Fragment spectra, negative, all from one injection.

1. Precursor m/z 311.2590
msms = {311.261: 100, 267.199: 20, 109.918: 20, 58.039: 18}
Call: Best ion formula, uncertain: C19H35O3-. This scan alone may not settle the call. The spectrum may be mixed. Retention 3.0 min. CE 30.

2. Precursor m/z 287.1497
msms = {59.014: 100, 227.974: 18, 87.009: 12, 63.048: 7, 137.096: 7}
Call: Best ion formula, uncertain: C14H23O6-. The spectrum may be mixed. Retention 3.0 min. CE 30.
Assigned peaks: m/z 59.014 C2H3O2-; m/z 87.009 C3H3O3-; m/z 137.096 C9H13O-

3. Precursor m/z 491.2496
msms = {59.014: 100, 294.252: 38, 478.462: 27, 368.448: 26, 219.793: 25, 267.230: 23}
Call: Ion formula C23H39O11-; adduct and structure open. This scan alone may not settle the call. The spectrum may be mixed. Retention 3.0 min. CE 30.

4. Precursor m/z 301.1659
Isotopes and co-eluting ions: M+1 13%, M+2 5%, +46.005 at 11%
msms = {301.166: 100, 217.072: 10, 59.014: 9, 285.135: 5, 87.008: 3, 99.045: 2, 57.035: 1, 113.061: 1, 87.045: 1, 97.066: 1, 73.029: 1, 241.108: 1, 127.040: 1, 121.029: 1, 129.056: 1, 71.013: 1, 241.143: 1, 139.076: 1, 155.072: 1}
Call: Formula candidates: C15H25O6- (score 0.64, explains 97%). Top candidate: [M-H]- of C15H26O6. Under C15H25O6-: fragment formulas: 285.135 C14H21O6-, 241.108 C12H17O5-, 217.072 C9H13O6-, 155.072 C8H11O3-, 139.076 C8H11O2-, 129.056 C6H9O3-, 127.040 C6H7O3-, 121.029 C7H5O2-, 113.061 C6H9O2-, 99.045 C5H7O2-, 97.066 C6H9O-, 87.045 C4H7O2-, 87.008 C3H3O3-, 73.029 C3H5O2-, 71.013 C3H3O2-, 59.014 C2H3O2-, 57.035 C3H5O-. Retention 3.0 min. CE 30.

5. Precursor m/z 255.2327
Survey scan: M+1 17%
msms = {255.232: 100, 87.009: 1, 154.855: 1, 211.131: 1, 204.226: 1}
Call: Ion formula C16H31O2-; adduct and structure open. This scan alone may not settle the call. Retention 3.0 min. CE 30.

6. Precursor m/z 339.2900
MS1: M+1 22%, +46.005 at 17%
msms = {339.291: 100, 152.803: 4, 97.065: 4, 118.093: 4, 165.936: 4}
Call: Ion formula C21H39O3-; adduct and structure open. Retention 3.0 min. CE 30.

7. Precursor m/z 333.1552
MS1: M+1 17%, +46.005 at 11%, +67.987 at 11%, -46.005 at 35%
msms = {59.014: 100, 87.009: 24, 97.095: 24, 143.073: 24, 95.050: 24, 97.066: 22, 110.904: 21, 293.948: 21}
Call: Best ion formula, uncertain: C15H25O8-. Retention 3.0 min. CE 30.
Assigned peaks: m/z 59.014 C2H3O2-; m/z 87.009 C3H3O3-; m/z 95.050 C6H7O-; m/z 97.066 C6H9O-

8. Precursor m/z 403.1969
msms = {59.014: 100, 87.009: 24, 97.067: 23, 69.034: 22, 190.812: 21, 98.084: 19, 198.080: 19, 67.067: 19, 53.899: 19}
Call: Ion formula C19H31O9-; adduct and structure open. This scan alone may not settle the call. The spectrum may be mixed. Retention 3.0 min. CE 30.
Assigned peaks: m/z 59.014 C2H3O2-; m/z 69.034 C4H5O-; m/z 87.009 C3H3O3-; m/z 97.067 C6H9O-

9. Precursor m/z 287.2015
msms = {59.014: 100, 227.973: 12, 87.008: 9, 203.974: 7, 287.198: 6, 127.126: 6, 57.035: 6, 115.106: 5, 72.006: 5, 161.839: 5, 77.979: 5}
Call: Formula candidates: C19H27O2- (score 0.53, explains 38%). Top candidate: [M-H]- of C19H28O2. Under C19H27O2-: fragment formulas: 59.014 C2H3O2-, 57.035 C3H5O-. The spectrum may be mixed. Retention 3.0 min. CE 30.

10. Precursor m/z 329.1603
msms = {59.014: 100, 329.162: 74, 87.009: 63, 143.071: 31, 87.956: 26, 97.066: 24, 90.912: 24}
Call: Best ion formula, uncertain: C16H25O7-. This scan alone may not settle the call. The spectrum may be mixed. Retention 3.0 min. CE 30.
Assigned peaks: m/z 59.014 C2H3O2-; m/z 87.009 C3H3O3-; m/z 97.066 C6H9O-; m/z 143.071 C7H11O3-; m/z 329.162 C16H25O7- precursor

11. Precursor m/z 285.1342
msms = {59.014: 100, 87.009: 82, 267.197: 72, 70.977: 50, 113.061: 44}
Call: Best ion formula, uncertain: C14H21O6-. The spectrum may be mixed. Retention 3.0 min. CE 30.
Assigned peaks: m/z 59.014 C2H3O2-; m/z 87.009 C3H3O3-; m/z 113.061 C6H9O2-

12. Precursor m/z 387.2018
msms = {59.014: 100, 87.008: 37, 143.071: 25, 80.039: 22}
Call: Best ion formula, uncertain: C19H31O8-. The spectrum may be mixed. Retention 3.0 min. CE 30.
Assigned peaks: m/z 59.014 C2H3O2-; m/z 87.008 C3H3O3-; m/z 143.071 C7H11O3-

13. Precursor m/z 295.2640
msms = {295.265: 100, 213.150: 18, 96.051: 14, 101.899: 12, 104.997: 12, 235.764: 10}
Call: Ion formula C19H35O2-; adduct and structure open. This scan alone may not settle the call. The spectrum may be mixed. Retention 3.0 min. CE 30.

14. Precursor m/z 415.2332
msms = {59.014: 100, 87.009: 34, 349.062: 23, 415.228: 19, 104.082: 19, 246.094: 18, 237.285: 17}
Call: Best ion formula, uncertain: C21H35O8-. The spectrum may be mixed. Retention 3.0 min. CE 30.
Assigned peaks: m/z 59.014 C2H3O2-; m/z 87.009 C3H3O3-

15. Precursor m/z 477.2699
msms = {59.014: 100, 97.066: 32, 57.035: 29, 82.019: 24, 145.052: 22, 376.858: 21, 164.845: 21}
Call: Best ion formula, uncertain: C23H41O10-. This scan alone may not settle the call. The spectrum may be mixed. Retention 3.0 min. CE 30.
Assigned peaks: m/z 57.035 C3H5O-; m/z 59.014 C2H3O2-; m/z 97.066 C6H9O-

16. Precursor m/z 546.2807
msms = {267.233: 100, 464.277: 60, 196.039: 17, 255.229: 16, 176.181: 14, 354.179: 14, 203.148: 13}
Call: Likely the lipid LPE 18:1 (C23H46NO7P, [M-H+HCOONa]-). Another ion of the same compound would help confirm this. Retention 3.0 min. CE 30.
Assigned peaks: m/z 267.233 C17H31O2-

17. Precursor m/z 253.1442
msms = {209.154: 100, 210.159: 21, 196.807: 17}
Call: Ion C14H21O4-, likely [M-H]- of C14H22O4; structure open. The spectrum may be mixed. Retention 3.0 min. CE 30.

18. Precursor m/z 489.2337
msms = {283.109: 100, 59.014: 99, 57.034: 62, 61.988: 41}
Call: Best ion formula, uncertain: C23H37O11-. Another ion of the same compound would help confirm this. The spectrum may be mixed. Retention 3.0 min. CE 30.
Assigned peaks: m/z 57.034 C3H5O-; m/z 59.014 C2H3O2-

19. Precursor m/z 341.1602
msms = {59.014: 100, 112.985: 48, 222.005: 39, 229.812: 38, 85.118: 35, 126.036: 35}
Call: Best ion formula, uncertain: C17H25O7-. This scan alone may not settle the call. The spectrum may be mixed. Retention 3.0 min. CE 30.

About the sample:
Organism: Caenorhabditis elegans
Acquired on: Thermo Orbitrap ID-X Tribrid
Time: day 1 adult
Method: negative mode lipidomics, C18
Genotype: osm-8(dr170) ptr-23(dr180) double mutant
Material: whole worms (day 1 adults)
Medium: NGM plates with OP50, 51 mM NaCl
Sample: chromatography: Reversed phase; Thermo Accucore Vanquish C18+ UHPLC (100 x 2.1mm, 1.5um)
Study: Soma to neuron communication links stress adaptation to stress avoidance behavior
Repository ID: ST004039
